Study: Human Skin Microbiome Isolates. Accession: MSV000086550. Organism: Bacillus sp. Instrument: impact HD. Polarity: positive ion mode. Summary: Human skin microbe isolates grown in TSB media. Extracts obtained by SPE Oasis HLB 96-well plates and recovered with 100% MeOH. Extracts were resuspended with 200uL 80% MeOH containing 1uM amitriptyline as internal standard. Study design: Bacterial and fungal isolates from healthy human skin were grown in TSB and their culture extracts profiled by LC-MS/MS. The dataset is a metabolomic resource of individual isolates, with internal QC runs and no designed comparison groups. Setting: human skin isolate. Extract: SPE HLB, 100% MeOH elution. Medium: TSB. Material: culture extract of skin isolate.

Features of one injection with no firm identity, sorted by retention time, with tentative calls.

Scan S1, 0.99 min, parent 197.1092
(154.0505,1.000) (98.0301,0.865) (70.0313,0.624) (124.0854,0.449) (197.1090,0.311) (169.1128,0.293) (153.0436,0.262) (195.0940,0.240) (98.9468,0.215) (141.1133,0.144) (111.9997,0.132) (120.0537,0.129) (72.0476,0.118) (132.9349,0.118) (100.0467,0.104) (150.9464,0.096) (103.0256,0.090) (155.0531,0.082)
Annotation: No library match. Formula: undetermined. Precursor loses CO to 169.1128.

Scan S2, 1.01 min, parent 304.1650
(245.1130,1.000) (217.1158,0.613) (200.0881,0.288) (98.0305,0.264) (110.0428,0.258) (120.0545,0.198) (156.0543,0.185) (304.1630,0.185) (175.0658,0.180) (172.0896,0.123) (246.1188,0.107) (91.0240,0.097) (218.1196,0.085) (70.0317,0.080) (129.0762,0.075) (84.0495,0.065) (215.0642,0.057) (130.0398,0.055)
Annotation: Likely magnesium adduct ion: MgC14H29O3Cl+. Estimated probability 0.91.

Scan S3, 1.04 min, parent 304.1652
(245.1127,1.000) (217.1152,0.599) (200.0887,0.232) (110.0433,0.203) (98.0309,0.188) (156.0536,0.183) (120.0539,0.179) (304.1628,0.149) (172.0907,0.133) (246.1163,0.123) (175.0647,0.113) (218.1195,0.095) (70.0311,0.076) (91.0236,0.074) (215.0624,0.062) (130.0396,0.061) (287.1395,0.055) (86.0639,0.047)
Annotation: Likely magnesium adduct ion: MgC14H29O3Cl+. Estimated probability 0.91.

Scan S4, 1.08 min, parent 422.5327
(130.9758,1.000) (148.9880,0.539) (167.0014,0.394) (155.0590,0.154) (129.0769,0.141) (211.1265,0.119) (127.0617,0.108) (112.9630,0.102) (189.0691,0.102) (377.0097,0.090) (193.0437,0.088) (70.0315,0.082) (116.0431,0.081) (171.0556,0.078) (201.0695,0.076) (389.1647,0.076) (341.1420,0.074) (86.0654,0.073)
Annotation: Reads as inorganic or metal-containing ion. This scan alone may not settle the call. Estimated probability 0.78.

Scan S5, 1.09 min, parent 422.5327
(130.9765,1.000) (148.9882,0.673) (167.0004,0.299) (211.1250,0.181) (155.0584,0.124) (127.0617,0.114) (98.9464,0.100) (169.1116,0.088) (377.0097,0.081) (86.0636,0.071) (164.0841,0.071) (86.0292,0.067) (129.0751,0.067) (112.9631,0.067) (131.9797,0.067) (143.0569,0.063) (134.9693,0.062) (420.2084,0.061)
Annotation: Reads as inorganic or metal-containing ion. Estimated probability 0.80.

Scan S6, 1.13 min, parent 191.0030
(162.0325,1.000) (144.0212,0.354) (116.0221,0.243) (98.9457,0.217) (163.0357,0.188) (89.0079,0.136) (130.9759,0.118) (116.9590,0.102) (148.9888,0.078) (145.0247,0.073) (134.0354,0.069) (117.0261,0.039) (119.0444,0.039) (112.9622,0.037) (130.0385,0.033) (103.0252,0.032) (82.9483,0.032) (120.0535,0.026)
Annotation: Reads as inorganic or metal-containing ion. This scan alone may not settle the call. Estimated probability 0.75.

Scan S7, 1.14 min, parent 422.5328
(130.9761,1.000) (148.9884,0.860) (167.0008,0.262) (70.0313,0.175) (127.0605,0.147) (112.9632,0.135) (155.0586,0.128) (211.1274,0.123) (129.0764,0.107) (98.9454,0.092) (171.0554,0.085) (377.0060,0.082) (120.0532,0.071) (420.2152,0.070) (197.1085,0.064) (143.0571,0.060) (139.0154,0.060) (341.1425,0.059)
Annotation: Reads as inorganic or metal-containing ion. Estimated probability 0.80.

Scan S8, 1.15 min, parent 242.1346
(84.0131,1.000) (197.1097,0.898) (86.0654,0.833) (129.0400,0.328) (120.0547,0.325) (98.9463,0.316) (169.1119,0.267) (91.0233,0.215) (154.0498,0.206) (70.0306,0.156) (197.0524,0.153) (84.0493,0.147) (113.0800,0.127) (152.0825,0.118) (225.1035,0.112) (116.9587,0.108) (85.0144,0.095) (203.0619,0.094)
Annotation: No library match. Formula: undetermined.

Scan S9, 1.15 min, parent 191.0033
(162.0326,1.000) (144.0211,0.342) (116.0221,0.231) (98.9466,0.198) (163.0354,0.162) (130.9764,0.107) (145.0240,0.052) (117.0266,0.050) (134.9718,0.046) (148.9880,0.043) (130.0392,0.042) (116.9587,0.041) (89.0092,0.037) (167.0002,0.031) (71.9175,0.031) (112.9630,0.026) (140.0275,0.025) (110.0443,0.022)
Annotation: Reads as inorganic or metal-containing ion. This scan alone may not settle the call. Estimated probability 0.76.

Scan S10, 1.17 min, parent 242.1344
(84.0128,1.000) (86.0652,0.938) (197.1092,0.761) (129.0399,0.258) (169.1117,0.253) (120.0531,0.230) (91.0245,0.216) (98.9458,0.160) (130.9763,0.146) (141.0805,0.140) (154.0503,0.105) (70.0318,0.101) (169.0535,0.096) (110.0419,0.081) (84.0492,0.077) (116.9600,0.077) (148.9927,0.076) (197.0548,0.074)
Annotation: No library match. Formula: undetermined.

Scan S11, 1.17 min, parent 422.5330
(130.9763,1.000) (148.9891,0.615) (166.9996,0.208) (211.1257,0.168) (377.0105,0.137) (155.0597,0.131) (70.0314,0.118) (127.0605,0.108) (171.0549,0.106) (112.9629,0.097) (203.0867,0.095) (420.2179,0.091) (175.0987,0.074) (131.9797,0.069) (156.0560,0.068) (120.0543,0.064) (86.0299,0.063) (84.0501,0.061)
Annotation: Reads as inorganic or metal-containing ion. Estimated probability 0.80.

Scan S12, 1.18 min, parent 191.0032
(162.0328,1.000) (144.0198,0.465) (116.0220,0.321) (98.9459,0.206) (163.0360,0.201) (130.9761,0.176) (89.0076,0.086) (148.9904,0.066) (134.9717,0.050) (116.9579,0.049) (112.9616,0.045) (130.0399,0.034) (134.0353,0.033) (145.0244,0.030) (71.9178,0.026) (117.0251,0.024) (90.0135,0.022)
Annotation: Reads as inorganic or metal-containing ion. This scan alone may not settle the call. Estimated probability 0.77.

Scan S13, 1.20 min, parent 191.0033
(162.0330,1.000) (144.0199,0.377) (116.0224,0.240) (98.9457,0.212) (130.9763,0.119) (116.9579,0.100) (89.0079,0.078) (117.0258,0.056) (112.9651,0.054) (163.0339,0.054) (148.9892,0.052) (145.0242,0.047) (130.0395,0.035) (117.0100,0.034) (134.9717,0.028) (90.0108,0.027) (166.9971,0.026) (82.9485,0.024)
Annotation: Reads as inorganic or metal-containing ion. This scan alone may not settle the call. Estimated probability 0.78.

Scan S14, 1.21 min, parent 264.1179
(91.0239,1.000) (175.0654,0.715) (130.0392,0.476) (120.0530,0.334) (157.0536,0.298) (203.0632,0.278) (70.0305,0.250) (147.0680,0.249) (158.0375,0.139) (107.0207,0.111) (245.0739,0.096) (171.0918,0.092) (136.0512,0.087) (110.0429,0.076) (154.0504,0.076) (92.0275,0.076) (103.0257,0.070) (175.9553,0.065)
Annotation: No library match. Formula: undetermined. Small ions: 171.0918 C11H11N2+.

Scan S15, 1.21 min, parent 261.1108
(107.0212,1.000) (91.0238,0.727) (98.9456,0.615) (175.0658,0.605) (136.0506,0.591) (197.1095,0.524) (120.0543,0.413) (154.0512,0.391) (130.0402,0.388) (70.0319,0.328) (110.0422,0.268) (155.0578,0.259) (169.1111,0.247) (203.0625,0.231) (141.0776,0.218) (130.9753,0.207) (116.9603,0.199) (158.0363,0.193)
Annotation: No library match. Formula: undetermined. Small ions: 141.0776 C5H9N4O+, 130.0402 C7H4N3+.

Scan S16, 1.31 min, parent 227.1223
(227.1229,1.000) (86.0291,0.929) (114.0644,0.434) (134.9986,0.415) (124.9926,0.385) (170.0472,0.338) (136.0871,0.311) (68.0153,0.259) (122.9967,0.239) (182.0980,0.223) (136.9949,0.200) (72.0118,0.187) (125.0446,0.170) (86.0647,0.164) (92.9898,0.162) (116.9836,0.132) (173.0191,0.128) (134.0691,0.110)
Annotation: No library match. Formula: undetermined.

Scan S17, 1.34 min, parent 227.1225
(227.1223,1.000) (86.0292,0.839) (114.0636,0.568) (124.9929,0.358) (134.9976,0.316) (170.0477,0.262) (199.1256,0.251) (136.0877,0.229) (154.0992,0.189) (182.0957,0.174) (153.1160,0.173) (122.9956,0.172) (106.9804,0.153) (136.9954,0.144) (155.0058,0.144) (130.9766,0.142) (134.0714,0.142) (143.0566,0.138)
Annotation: Possibly a dimer of the ion at 114.0636. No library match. Formula: undetermined.

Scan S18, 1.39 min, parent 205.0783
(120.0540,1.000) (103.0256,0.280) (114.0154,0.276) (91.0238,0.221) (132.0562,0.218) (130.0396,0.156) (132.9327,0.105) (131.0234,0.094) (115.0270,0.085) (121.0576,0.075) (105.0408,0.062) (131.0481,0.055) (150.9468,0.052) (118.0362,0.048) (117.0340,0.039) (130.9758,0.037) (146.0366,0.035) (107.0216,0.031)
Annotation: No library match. Formula: undetermined. Precursor loses C3H9NO2 to 114.0154.

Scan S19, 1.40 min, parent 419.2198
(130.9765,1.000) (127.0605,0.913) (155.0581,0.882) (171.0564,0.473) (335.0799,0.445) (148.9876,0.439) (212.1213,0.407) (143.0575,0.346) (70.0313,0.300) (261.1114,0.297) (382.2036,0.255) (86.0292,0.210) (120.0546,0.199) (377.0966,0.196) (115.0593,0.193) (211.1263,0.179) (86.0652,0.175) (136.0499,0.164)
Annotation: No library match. Formula: undetermined.

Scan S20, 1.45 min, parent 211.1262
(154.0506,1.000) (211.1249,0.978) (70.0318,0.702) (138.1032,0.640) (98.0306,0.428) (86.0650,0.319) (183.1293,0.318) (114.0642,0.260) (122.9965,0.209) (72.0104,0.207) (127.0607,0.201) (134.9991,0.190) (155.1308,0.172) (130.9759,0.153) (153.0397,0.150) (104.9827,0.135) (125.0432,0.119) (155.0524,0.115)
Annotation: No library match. Formula: undetermined.

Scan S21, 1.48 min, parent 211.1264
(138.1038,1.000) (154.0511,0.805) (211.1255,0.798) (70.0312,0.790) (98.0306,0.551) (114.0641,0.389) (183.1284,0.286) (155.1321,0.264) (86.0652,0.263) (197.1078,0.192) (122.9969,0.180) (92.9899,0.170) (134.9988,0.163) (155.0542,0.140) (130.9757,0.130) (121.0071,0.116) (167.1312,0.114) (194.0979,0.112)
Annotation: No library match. Formula: undetermined.

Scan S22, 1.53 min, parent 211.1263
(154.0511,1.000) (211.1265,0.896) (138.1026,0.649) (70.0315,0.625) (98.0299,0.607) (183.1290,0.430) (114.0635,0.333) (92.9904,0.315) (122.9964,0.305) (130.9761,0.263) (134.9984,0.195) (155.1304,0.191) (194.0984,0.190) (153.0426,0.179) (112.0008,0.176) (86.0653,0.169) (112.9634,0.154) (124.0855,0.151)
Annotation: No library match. Formula: undetermined. Precursor loses NH3 to 194.0984.

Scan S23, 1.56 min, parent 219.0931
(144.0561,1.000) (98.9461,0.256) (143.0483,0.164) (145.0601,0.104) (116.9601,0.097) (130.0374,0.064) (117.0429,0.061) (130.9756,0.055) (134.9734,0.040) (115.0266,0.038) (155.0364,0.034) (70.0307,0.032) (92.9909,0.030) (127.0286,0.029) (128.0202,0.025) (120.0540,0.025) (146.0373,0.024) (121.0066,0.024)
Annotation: Reads as inorganic or metal-containing ion. This scan alone may not settle the call. Estimated probability 0.78.

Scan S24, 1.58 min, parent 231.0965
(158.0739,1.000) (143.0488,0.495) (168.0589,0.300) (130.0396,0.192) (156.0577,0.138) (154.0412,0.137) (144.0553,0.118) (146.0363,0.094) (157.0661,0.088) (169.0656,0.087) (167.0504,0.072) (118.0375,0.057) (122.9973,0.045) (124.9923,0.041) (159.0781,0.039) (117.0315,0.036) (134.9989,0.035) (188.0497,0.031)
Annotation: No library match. Formula: undetermined. Small ions: 130.0396 C7H4N3+.

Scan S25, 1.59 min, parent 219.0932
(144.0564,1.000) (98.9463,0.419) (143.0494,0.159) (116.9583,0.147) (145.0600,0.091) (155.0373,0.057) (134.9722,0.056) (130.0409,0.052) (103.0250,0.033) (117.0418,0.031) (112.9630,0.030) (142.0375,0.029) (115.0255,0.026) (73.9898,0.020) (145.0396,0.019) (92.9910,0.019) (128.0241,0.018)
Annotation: Reads as inorganic or metal-containing ion. This scan alone may not settle the call. Estimated probability 0.78.
